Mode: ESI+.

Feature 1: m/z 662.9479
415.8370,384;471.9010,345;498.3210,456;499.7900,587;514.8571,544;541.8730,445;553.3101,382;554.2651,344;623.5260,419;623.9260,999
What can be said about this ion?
Likely inorganic or metal-containing ion. A better scan would help confirm this. Estimated probability 0.78. tR 27.2 min.

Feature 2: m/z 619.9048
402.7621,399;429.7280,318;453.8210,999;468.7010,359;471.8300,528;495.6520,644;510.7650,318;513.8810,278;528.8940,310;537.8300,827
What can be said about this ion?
Likely inorganic or metal-containing ion. Estimated probability 0.65. tR 27.2 min.

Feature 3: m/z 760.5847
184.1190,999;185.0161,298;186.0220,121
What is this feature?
The ion is C42H83NO8P+. A better scan would help confirm this. Much of the strong signal is not assigned to this ion. tR 27.2 min.

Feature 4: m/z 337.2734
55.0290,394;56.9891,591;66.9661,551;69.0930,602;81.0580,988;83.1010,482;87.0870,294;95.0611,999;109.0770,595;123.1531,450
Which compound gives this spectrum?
Best ion formula, uncertain: C21H37O3+. A better scan would help confirm this. Much of the strong signal is not assigned to this ion. tR 27.2 min.

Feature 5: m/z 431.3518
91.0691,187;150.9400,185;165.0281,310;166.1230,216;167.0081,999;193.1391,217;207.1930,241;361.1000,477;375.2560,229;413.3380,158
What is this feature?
Best ion formula, uncertain: C28H47O3+. Much of the strong signal is not assigned to this ion. tR 27.2 min.

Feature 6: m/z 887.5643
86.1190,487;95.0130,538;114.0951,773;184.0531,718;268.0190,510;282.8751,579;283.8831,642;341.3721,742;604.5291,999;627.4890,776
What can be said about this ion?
Not annotated. tR 27.2 min.

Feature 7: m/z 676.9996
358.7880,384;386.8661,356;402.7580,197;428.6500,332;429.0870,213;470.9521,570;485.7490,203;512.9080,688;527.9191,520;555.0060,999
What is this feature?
Likely inorganic or metal-containing ion. Estimated probability 0.65. tR 27.2 min.

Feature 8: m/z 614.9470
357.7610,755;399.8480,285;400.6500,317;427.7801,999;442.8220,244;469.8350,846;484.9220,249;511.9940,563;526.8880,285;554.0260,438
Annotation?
Likely inorganic or metal-containing ion. Estimated probability 0.65. tR 27.2 min.

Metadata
Organism or sample type: Homo sapiens
MS platform: Orbitrap Eclipse
Preparation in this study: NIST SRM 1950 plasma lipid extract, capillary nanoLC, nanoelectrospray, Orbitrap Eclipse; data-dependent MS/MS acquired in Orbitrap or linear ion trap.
Method: MS/MS in quadrupole linear ion trap
Material: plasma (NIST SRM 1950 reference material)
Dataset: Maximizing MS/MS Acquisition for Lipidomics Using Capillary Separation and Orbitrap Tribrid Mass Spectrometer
